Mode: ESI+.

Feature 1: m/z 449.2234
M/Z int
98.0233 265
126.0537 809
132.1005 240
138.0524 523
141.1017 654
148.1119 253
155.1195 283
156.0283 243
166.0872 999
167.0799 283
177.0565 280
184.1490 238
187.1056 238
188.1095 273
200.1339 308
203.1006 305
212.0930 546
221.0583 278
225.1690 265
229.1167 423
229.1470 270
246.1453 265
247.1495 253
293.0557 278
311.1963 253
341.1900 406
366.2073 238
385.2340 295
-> Mass differences fit C8H13NO5 to 246.1453. Low-mass fragments fit 148.1119 C10H14N+, 98.0233 C4H4NO2+. Observed at 0.7 min.

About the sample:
Organisms in the study include: Homo sapiens, Rattus norvegicus
Acquired on: maXis
Preparation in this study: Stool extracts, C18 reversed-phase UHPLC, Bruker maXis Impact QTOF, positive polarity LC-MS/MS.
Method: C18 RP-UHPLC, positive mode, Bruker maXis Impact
Material: stool
Data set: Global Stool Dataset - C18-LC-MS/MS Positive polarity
